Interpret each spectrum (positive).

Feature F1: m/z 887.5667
149.0944 : 42, 153.0923 : 61, 159.1164 : 98 [C12H15+], 165.0874 : 59 [C5H13N2O4+], 173.1052 : 50, 184.0709 : 41 [C7H10N3O3+], 194.1257 : 45, 201.1662 : 86, 227.1731 : 49, 319.2024 : 45 [C18H27N2O3+], 333.2090 : 52, 531.2424 : 172 [C35H33NO4+•], 532.2457 : 54, 549.2474 : 77 [C33H33N4O4+], 550.2556 : 50 [C35H36NO5+], 559.2487 : 72 [C37H35O5+], 575.2580 : 46, 587.3917 : 42, 591.2617 : 999 [C35H35N4O5+], 592.2589 : 356 [C36H36N2O6+•], 593.2623 : 64, 608.2561 : 183, 609.2702 : 559 [C35H37N4O6+], 610.2745 : 196, 869.5475 : 138, 870.5681 : 83, 885.6590 : 58, 887.5728 : 187 [C55H75N4O6+ (precursor)]
Result: Best ion formula, uncertain: C55H75N4O6+. The call may need more than this one scan. Retention 500 s.
Ranked candidates for C55H74N4O6 [M+H]+: 10% Bacteriochlorophyll B, CC=C1c2cc3[nH]c4c(c3C)C(=O)C(C(=O)OC)c4c3nc(cc4[nH]c(cc(n2)C1C)c(C(C)=O)c4C)C(C)C3CCC(=O)OCC=C(C)CCCC(C)CCCC(C)CCCC(C)C; 3% C=Cc1c2[nH]c(c1C)C=C1NC(=C3c4[nH]c(c(C)c4C(=O)C3C(=O)OC)C=c3[nH]c(c(C=O)c3CC)=C2)C(CCC(=O)OCC=C(C)CCCC(C)CCCC(C)CCCC(C)C)C1C; 87% none of these

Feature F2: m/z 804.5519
119.0830 : 81, 121.1014 : 104 [C9H13+], 146.9814 : 566 [C2H5NaO4P+], 164.9909 : 123, 184.0726 : 463, 185.0804 : 127 [C9H13O4+], 263.2310 : 108, 285.1059 : 85, 285.1797 : 77, 319.1826 : 80, 446.2954 : 79, 465.2331 : 85, 575.5075 : 205, 599.5020 : 285, 619.4623 : 118, 620.4633 : 114, 621.4914 : 999, 622.4882 : 226, 623.5098 : 99 [C36H73NaO4P+ loss of C8H7NO4], 715.4285 : 117, 717.4413 : 414 [C39H67NaO8P+ loss of C5H13N], 718.4423 : 159, 743.4689 : 125, 744.4540 : 138, 745.4764 : 668 [C41H71NaO8P+ loss of C3H9N], 746.4775 : 339, 747.4980 : 165, 804.5536 : 725 [C44H80NNaO8P+ (precursor)]
Result: Best ion formula, uncertain: C44H80NNaO8P+. Retention 439 s.

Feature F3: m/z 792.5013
109.0987 : 95, 133.0989 : 51, 135.1148 : 46, 161.1326 : 52 [C12H17+], 170.1127 : 75, 184.0730 : 999 [C5H15NO4P+], 185.0800 : 101 [C9H13O4+], 195.1393 : 47, 211.1493 : 50, 231.1499 : 47, 231.2106 : 52 [C17H27+], 233.1547 : 73 [C15H21O2+], 247.1768 : 48, 295.1572 : 46, 313.2704 : 179, 317.2525 : 61, 318.2432 : 48 [C20H32NO2+], 348.2545 : 60 [C21H34NO3+], 467.3723 : 122 [C28H51O5+], 532.4413 : 61, 571.4625 : 52, 573.4852 : 523 [C37H65O4+], 574.4955 : 310 [C33H69NO4P+], 575.4925 : 89, 589.4844 : 101 [C37H65O5+], 591.5006 : 46 [C37H67O5+], 702.4577 : 47, 789.5605 : 91
Result: Best ion formula, uncertain: C40H75NO12P+. Retention 491 s.

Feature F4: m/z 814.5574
184.0734 : 999 [C5H15NO4P+], 185.0764 : 105, 313.2735 : 106 [C19H37O3+], 575.5027 : 46 [C37H67O4+], 591.5039 : 43
Result: Likely formula C44H80NO10P ([M+H]+, ion C44H81NO10P+). Retention 442 s.

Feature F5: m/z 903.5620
107.0847 : 224 [C8H11+], 119.0840 : 195, 135.1206 : 165, 149.1308 : 170, 159.1175 : 216 [C12H15+], 161.1324 : 160 [C12H17+], 201.1670 : 155, 301.1854 : 164 [C13H25N4O4+], 369.2386 : 146 [C19H33N2O5+], 413.2025 : 147, 520.2346 : 153, 537.2538 : 248, 538.2524 : 301 [C29H36N3O7+], 539.2592 : 250 [C38H35O3+], 565.2389 : 331, 581.2839 : 278 [C35H39N3O5+•], 591.2599 : 284 [C35H35N4O5+], 607.2518 : 415 [C35H35N4O6+], 623.2703 : 175 [C37H39N2O7+], 624.2668 : 155 [C36H38N3O7+], 625.2641 : 999 [C35H37N4O7+], 626.2673 : 609, 885.5609 : 220, 887.5536 : 183, 900.6887 : 214, 901.5948 : 161, 901.6671 : 187, 903.5577 : 744 [C55H75N4O7+ (precursor)]
Result: Best ion formula, uncertain: C55H75N4O7+. Likely class: Tetrapyrroles and derivatives. Retention 527 s.
Ranked candidates for C55H74N4O7 [M+H]+: 14% C=Cc1c(C)c2cc3nc(c4c5nc(cc6[nH]c(cc1[nH]2)c(C)c6CC)C(C)=C5C(=O)OC4(O)C(=O)OC)C(CCC(=O)OCC=C(C)CCCC(C)CCCC(C)CCCC(C)C)C3C; 7% C=Cc1c(C)c2cc3nc(c4c5nc(cc6[nH]c(cc1[nH]2)c(C)c6CC)C(C)=C5C1(O)OOC41C(=O)OC)C(CCC(=O)OCC=C(C)CCCC(C)CCCC(C)CCCC(C)C)C3C; 79% none of these

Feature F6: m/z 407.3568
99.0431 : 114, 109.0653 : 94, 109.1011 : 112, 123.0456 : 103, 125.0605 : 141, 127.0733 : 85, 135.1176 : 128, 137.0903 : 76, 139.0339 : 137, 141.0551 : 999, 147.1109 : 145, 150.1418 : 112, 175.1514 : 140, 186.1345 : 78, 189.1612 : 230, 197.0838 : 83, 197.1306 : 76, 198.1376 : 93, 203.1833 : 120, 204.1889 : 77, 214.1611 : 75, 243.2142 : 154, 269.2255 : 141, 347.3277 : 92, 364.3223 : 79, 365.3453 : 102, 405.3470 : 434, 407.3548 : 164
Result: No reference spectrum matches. No formula scored well. Mass differences fit C2H2O to 365.3453. By mass alone: 141.0551 C7H9O3+, 135.1176 C10H15+, 125.0605 C7H9O2+, 109.1011 C8H13+, 109.0653 C7H9O+. Retention 527 s.

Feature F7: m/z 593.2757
109.0847 : 23, 126.0893 : 20, 133.0612 : 19 [C4H9N2O3+], 153.0935 : 38, 163.1588 : 31, 170.0527 : 24, 175.1469 : 24 [C13H19+], 177.1288 : 19, 187.1474 : 21 [C14H19+], 191.1079 : 20, 193.0806 : 33 [C6H13N2O5+], 237.1290 : 19, 241.1541 : 23 [C12H21N2O3+], 294.1436 : 22 [C14H20N3O4+], 302.1136 : 25 [C15H16N3O4+], 351.1821 : 20 [C20H23N4O2+], 379.2064 : 21 [C28H27O+], 447.2156 : 25, 449.2488 : 24 [C32H33O2+ loss of C3H4N4O3], 460.2207 : 44 [C27H30N3O4+ loss of C8H7NO], 461.2372 : 22, 505.2172 : 44 [C35H27N3O+•], 533.2523 : 270 [C33H33N4O3+ loss of C2H4O2], 534.2569 : 104, 534.3022 : 26, 543.2377 : 22 [C34H31N4O3+ loss of CH6O2], 591.4271 : 24, 593.2766 : 999 [C35H37N4O5+ (precursor)]
Result: Best ion formula, uncertain: C35H37N4O5+. Retention 455 s.

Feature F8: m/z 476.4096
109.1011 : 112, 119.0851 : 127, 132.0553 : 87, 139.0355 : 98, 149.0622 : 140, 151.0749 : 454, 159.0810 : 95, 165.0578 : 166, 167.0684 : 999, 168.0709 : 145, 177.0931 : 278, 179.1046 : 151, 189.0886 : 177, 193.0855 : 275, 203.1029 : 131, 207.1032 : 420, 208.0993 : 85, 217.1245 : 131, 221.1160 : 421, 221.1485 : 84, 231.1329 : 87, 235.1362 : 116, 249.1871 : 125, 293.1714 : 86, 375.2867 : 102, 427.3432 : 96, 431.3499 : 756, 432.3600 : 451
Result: Best ion formula, uncertain: C30H54NO3+. Retention 546 s.

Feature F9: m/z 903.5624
109.1008 : 88 [C8H13+], 121.1019 : 98 [C9H13+], 133.1066 : 108, 149.0906 : 81, 153.0998 : 74, 157.0999 : 114 [C12H13+], 167.1055 : 107 [C10H15O2+], 175.1460 : 107, 225.1075 : 116 [C7H17N2O6+], 291.2325 : 75 [C19H31O2+], 329.1996 : 74 [C23H25N2+], 423.3600 : 75, 431.3530 : 168 [C28H47O3+], 519.2488 : 120 [C30H35N2O6+], 537.2542 : 214, 538.2449 : 134 [C33H34N2O5+•], 565.2377 : 142, 566.2499 : 127 [C35H36NO6+], 592.2637 : 87, 593.2649 : 81 [C36H37N2O6+], 607.2634 : 122 [C36H37N3O6+•], 608.2648 : 126 [C37H38NO7+], 624.2524 : 284, 625.2667 : 999 [C35H37N4O7+], 626.2686 : 291, 627.2772 : 99 [C35H39N4O7+], 901.5338 : 81, 903.5606 : 796 [C55H75N4O7+ (precursor)]
Result: Best ion formula, uncertain: C55H75N4O7+. Likely class: Tetrapyrroles and derivatives. Retention 553 s.
Ranked candidates for C55H74N4O7 [M+H]+: 13% C=Cc1c(C)c2cc3nc(c4c5nc(cc6[nH]c(cc1[nH]2)c(C)c6CC)C(C)=C5C(=O)OC4(O)C(=O)OC)C(CCC(=O)OCC=C(C)CCCC(C)CCCC(C)CCCC(C)C)C3C; 87% none of these

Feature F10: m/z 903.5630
305.9804 : 48, 503.2444 : 91, 504.2518 : 47, 521.2510 : 57, 537.2494 : 250 [C32H33N4O4+], 538.2573 : 401, 539.2614 : 97, 565.2448 : 309 [C33H33N4O5+], 566.2483 : 144, 581.2755 : 134 [C34H37N4O5+], 582.2808 : 50, 606.2462 : 46 [C37H36NO7+], 607.2531 : 199 [C35H35N4O6+], 608.2667 : 66 [C37H38NO7+], 624.2579 : 81, 625.2657 : 999 [C35H37N4O7+], 626.2684 : 403, 627.2736 : 93, 885.5506 : 203 [C55H73N4O6+ loss of H2O], 886.5529 : 157, 887.5549 : 48, 903.5638 : 940 [C55H75N4O7+ (precursor)]
Result: Best ion formula, uncertain: C55H75N4O7+. The call may need more than this one scan. Retention 494 s.
Ranked candidates for C55H74N4O7 [M+H]+: 11% C=Cc1c(C)c2cc3nc(c4c5nc(cc6[nH]c(cc1[nH]2)c(C)c6CC)C(C)=C5C(=O)OC4(O)C(=O)OC)C(CCC(=O)OCC=C(C)CCCC(C)CCCC(C)CCCC(C)C)C3C; 89% none of these

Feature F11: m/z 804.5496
109.0607 : 120, 122.1083 : 160, 126.1020 : 149, 134.1041 : 162, 137.0971 : 104, 146.9839 : 307 [C4H4O4P+], 147.1214 : 135, 149.0592 : 126 [C9H9O2+], 161.1292 : 112, 163.0761 : 96 [C10H11O2+], 164.9925 : 115 [C2H7NaO5P+], 175.1079 : 125, 175.1461 : 167, 184.0729 : 999, 199.1471 : 99 [C15H19+], 239.2316 : 105, 243.2125 : 108, 575.5084 : 344, 599.5083 : 208, 621.4914 : 517, 622.4841 : 293, 623.4958 : 114, 623.5482 : 114, 745.4732 : 526 [C41H71NaO8P+ loss of C3H9N], 746.4788 : 196, 747.4780 : 102, 802.5956 : 166, 804.5514 : 656 [C44H80NNaO8P+ (precursor)]
Result: Best ion formula, uncertain: C44H80NNaO8P+. Retention 516 s.

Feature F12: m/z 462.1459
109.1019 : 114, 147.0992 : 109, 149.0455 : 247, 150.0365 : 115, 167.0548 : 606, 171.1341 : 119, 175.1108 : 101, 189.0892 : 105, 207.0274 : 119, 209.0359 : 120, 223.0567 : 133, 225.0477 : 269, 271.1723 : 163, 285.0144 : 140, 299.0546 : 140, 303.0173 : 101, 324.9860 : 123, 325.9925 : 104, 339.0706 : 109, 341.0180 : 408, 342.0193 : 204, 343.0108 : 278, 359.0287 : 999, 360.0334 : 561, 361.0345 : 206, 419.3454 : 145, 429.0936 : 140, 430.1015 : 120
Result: Reads as siloxane background ion. This scan alone may not settle the call. Retention 547 s.

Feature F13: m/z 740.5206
95.0879 : 85, 120.9661 : 126, 137.1345 : 48, 149.1357 : 60, 161.1330 : 51 [C12H17+], 164.0068 : 276, 175.1511 : 57, 184.0756 : 246 [C12H10NO+], 189.1316 : 42, 189.1595 : 41, 213.1596 : 50, 263.2374 : 133 [C18H31O+], 264.2530 : 46, 285.1873 : 64, 306.2820 : 105, 319.1858 : 53, 329.2146 : 49, 337.2803 : 90, 457.2327 : 44 [C23H38O7P+], 549.4962 : 43, 575.5031 : 132 [C37H67O4+ loss of C4H8NO4P], 597.4780 : 267, 598.4911 : 124 [C35H69NO4P+ loss of C6H6O4], 599.5022 : 999 [C39H67O4+ loss of C2H8NO4P], 600.5035 : 370, 601.5128 : 72, 695.4597 : 145 [C39H68O8P+ loss of C2H7N], 738.5027 : 170
Result: Best ion formula, uncertain: C41H75NO8P+. Retention 433 s.

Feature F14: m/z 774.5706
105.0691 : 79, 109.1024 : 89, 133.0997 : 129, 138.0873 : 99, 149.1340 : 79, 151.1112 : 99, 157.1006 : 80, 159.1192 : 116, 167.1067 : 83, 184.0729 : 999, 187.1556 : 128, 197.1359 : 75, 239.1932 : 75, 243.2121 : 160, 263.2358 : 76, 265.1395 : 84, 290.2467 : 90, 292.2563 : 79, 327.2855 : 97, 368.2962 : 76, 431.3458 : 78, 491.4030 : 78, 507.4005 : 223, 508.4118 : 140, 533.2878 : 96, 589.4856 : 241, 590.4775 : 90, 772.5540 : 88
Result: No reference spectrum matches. No formula scored well. By mass alone: 157.1006 C12H13+, 105.0691 C8H9+. Retention 490 s.

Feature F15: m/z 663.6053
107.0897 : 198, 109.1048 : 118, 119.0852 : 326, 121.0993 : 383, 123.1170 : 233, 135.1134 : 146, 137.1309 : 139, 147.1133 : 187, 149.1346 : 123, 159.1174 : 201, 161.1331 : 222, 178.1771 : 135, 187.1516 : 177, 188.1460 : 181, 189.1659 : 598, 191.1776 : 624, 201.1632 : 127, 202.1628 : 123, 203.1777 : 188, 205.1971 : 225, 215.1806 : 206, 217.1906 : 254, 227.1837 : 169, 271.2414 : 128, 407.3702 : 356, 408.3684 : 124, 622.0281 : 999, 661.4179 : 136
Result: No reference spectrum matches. No formula scored well. By mass alone: 161.1331 C12H17+, 159.1174 C12H15+, 123.1170 C9H15+, 119.0852 C9H11+. Retention 457 s.

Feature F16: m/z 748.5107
133.1003 : 61 [C10H13+], 135.1157 : 138 [C10H15+], 149.1355 : 70, 157.1065 : 65, 163.1432 : 88, 180.1398 : 109, 184.0738 : 579 [C5H15NO4P+], 185.0780 : 90, 189.1638 : 83 [C14H21+], 199.1532 : 76, 239.2351 : 84 [C16H31O+], 243.2123 : 71, 278.1151 : 86 [C11H21NO5P+], 313.2719 : 182 [C19H37O3+], 317.2401 : 66, 334.1485 : 61, 352.1565 : 128, 467.3720 : 170 [C28H51O5+], 561.4836 : 175 [C36H65O4+ loss of C3H10NO6P], 562.5005 : 100 [C32H68NO6+ loss of C7H7O4P], 563.4881 : 69 [C32H67O7+ loss of C7H8NO3P], 573.4856 : 999 [C37H65O4+ loss of C2H10NO6P], 574.4926 : 352 [C33H69NO4P+ loss of C6H6O6], 575.4965 : 210, 589.4829 : 90 [C37H65O5+ loss of C2H10NO5P], 590.3901 : 81, 745.5494 : 105, 746.5594 : 86
Result: Best ion formula, uncertain: C39H75NO10P+. Likely class: Glycerophospholipids. Retention 491 s.

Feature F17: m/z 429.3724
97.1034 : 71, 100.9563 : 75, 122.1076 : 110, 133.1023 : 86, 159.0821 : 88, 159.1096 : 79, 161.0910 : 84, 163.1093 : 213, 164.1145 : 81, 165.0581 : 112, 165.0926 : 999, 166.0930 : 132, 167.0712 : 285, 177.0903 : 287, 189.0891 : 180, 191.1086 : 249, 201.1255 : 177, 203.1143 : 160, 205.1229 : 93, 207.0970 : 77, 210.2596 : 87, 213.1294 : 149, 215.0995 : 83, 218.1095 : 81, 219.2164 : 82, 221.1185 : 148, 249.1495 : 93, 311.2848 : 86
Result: Composition C29H49O2+; not identified further. Retention 557 s.

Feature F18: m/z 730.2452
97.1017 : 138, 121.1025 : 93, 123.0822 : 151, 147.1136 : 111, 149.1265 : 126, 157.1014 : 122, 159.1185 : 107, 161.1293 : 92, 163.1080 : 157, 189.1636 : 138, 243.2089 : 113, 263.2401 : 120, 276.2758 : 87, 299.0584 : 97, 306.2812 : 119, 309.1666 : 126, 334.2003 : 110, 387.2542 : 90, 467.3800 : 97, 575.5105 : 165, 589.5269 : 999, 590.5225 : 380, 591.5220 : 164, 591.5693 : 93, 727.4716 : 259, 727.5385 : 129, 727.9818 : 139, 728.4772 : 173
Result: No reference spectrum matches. No formula scored well. By mass alone: 157.1014 C12H13+, 97.1017 C7H13+. Retention 521 s.

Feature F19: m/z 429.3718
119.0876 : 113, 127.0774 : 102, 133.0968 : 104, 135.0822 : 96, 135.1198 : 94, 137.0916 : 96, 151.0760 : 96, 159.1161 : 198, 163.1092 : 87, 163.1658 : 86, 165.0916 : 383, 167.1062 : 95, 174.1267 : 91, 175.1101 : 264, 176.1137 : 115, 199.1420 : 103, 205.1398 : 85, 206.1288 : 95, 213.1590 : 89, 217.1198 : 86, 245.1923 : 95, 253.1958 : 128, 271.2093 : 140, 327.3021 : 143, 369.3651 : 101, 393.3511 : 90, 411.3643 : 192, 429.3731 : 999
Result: Best ion formula, uncertain: C29H49O2+. Retention 517 s.

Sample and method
MS platform: maXis
Method: maXis Q-TOF, C18, positive ESI
Run type: blank
Study: 3DAtta texana fungus garden
